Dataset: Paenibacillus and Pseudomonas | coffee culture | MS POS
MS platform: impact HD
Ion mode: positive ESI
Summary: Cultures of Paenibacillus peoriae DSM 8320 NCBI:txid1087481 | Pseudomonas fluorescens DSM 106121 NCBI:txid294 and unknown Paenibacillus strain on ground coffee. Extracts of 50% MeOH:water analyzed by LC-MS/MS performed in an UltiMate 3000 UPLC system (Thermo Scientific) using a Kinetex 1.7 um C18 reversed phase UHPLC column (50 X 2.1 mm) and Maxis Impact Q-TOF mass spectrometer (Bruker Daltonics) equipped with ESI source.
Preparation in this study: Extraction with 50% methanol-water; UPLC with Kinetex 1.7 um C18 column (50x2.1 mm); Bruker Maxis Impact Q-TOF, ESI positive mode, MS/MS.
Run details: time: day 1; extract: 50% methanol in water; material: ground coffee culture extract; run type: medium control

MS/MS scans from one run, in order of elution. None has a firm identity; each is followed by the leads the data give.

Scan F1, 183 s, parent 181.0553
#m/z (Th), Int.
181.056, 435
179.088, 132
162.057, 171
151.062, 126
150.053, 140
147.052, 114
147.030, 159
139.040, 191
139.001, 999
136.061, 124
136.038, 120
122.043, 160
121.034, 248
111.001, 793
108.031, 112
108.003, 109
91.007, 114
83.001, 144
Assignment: Neutral losses: C2H4O2 to 121.034. Formula: undetermined. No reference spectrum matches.

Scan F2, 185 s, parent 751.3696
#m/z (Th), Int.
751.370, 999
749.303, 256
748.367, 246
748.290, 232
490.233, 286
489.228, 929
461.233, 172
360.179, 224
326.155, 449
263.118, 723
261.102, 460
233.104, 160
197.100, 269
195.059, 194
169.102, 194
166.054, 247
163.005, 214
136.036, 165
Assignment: Best ion formula, uncertain: C38H51N6O10+. The call may need more than this one scan. (p = 0.58).
Chance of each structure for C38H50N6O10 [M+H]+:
  CC(C)C(NC(=O)C1CCCN1C(=O)C(N)Cc1ccc(O)cc1)C(=O)NC(CCC(=O)O)C(=O)N1CCCC1C(=O)NC(Cc1ccccc1)C(=O)O 0.42
  other 0.58
Assigned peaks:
  751.370 = C38H51N6O10+ (precursor)
  263.118 = C17H15N2O+
  169.102 = C13H13+
  166.054 = C11H6N2+•

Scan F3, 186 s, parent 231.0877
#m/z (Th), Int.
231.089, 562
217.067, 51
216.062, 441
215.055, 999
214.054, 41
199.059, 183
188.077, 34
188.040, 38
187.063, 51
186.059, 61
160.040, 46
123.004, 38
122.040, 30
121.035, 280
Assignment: Candidate ion formulas, none certain: C10H15O6+, score 0.47. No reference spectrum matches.

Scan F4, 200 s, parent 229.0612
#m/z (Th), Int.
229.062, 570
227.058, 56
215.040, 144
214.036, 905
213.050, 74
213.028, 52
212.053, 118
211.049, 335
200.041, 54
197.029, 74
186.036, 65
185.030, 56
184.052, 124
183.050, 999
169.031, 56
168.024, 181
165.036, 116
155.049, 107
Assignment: Ion C12H9N2O3+, likely [M+H]+ of C12H8N2O3; structure open.

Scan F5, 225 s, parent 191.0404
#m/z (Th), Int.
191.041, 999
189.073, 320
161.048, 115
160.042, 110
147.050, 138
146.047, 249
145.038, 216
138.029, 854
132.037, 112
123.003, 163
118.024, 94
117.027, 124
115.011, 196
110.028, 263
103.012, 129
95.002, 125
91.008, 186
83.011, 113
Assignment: Neutral losses: CO2 to 147.050. Formula: undetermined. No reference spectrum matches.

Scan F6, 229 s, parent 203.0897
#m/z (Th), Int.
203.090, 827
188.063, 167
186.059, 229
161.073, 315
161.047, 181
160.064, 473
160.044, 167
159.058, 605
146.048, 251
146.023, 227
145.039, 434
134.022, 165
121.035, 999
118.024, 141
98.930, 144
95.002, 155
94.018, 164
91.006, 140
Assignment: Formula: undetermined. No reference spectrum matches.

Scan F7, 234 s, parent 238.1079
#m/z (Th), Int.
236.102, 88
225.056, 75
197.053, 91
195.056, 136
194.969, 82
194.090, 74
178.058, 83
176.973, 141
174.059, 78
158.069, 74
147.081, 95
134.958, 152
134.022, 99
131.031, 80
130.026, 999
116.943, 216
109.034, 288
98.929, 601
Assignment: Best ion formula, uncertain: C12H16NO4+. Much of the strong signal is not assigned to this ion.

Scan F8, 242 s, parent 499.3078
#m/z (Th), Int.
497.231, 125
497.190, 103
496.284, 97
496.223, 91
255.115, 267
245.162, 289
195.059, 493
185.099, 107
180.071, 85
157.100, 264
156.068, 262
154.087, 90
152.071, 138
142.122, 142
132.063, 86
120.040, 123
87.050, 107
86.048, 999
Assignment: Low-mass fragments fit 154.087 C8H12NO2+, 152.071 C8H10NO2+. Formula: undetermined. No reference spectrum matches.

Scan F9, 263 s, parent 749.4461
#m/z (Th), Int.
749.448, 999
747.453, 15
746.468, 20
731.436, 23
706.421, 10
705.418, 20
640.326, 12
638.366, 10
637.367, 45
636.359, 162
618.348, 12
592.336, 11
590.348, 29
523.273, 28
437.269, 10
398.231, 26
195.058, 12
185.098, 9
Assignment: Neutral losses: H2O to 731.436. Formula: undetermined. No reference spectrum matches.

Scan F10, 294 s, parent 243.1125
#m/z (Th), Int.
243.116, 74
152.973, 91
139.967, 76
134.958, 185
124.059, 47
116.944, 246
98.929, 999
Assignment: Likely inorganic or metal-containing ion. A better scan would help confirm this. (p = 0.78)

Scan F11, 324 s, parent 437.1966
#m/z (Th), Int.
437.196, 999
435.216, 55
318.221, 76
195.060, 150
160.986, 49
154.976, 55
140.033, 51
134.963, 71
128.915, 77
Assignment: Best ion formula, uncertain: C24H30NaO6+. A better scan would help confirm this.

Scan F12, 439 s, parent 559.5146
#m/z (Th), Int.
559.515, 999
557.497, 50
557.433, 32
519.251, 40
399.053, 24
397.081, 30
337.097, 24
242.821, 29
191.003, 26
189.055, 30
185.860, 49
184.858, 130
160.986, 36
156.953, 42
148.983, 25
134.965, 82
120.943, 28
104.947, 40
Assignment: Likely inorganic or metal-containing ion. A better scan would help confirm this. (p = 0.72)

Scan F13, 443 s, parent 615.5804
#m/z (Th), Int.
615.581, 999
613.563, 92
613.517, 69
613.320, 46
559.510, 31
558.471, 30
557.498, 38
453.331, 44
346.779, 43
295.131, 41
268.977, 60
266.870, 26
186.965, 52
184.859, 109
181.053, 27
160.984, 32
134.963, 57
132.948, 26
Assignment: Likely inorganic or metal-containing ion. A better scan would help confirm this. (p = 0.75)

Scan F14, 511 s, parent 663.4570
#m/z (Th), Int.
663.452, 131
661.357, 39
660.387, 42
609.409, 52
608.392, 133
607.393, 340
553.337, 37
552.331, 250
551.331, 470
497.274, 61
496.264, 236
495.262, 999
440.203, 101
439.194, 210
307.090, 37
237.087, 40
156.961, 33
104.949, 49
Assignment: [M+H]+ of C42H63O4P, probably Tris(2,4-di-tert-butylphenyl)phosphate, CC(C)(C)c1ccc(OP(=O)(Oc2ccc(C(C)(C)C)cc2C(C)(C)C)Oc2ccc(C(C)(C)C)cc2C(C)(C)C)c(C(C)(C)C)c1. Class: Organic phosphoric acids and derivatives. (p = 0.83).
Chance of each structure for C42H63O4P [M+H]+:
  Tris(2,4-di-tert-butylphenyl)phosphate, CC(C)(C)c1ccc(OP(=O)(Oc2ccc(C(C)(C)C)cc2C(C)(C)C)Oc2ccc(C(C)(C)C)cc2C(C)(C)C)c(C(C)(C)C)c1 0.83
  other 0.17
Assigned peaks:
  663.452 = C42H64O4P+ (precursor)
  609.409 = C38H58O4P+ loss of C4H6
  607.393 = C38H56O4P+ loss of C4H8
  551.331 = C34H48O4P+ loss of C8H16
  495.262 = C30H40O4P+ loss of C12H24

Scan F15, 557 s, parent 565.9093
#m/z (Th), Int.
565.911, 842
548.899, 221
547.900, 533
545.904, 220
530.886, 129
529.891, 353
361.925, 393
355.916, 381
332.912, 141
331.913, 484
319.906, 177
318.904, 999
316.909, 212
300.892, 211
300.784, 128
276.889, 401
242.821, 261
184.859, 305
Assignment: Likely inorganic or metal-containing ion. (p = 0.80)

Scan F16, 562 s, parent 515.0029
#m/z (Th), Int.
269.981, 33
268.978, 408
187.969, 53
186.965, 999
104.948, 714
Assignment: Likely inorganic or metal-containing ion. (p = 0.80)

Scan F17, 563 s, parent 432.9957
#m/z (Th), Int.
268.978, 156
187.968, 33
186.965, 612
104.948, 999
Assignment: Likely inorganic or metal-containing ion. (p = 0.80)

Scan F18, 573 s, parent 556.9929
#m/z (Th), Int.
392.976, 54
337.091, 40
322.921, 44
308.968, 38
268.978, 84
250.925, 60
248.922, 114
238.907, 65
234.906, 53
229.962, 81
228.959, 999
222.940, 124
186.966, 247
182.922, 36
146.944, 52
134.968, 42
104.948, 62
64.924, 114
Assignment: Likely inorganic or metal-containing ion. (p = 0.80)

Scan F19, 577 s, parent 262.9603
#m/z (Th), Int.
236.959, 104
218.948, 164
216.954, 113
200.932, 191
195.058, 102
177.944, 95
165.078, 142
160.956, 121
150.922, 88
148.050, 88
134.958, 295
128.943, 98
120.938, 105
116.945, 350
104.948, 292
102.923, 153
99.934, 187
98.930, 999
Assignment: Likely inorganic or metal-containing ion. (p = 0.80)

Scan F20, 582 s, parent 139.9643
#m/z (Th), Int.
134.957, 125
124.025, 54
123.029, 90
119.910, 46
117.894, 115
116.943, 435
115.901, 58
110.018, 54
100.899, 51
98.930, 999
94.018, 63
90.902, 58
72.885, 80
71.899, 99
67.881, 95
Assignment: Likely inorganic or metal-containing ion. (p = 0.80)

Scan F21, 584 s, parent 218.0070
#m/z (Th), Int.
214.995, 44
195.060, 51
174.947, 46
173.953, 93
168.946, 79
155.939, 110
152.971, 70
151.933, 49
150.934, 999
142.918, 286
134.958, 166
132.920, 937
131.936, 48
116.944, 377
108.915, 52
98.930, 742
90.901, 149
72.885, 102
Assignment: Likely inorganic or metal-containing ion. (p = 0.80)

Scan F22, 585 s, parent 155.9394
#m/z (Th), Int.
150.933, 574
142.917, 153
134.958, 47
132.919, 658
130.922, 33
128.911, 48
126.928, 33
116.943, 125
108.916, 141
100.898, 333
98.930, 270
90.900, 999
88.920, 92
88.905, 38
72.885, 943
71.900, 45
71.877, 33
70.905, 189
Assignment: Likely inorganic or metal-containing ion. (p = 0.80)

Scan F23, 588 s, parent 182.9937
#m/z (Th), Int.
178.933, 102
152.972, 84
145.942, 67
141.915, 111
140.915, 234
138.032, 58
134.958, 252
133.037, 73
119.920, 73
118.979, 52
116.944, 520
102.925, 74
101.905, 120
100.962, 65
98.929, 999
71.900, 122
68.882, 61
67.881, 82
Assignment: Likely inorganic or metal-containing ion. (p = 0.80)

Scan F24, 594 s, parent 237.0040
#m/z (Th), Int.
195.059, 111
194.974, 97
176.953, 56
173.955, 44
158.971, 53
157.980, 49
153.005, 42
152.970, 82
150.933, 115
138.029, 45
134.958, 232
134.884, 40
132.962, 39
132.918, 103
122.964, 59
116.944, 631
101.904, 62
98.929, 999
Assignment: Likely inorganic or metal-containing ion. (p = 0.80)

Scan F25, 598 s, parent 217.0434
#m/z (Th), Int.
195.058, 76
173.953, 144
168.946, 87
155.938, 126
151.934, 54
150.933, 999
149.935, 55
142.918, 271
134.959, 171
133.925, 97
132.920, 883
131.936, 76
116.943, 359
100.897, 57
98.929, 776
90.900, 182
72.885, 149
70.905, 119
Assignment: Likely inorganic or metal-containing ion. (p = 0.80)

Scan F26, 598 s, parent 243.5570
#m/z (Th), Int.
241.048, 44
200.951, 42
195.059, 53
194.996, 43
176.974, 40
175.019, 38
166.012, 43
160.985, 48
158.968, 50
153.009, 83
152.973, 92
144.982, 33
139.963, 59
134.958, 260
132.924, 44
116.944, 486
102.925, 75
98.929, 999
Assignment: Likely inorganic or metal-containing ion. (p = 0.80)
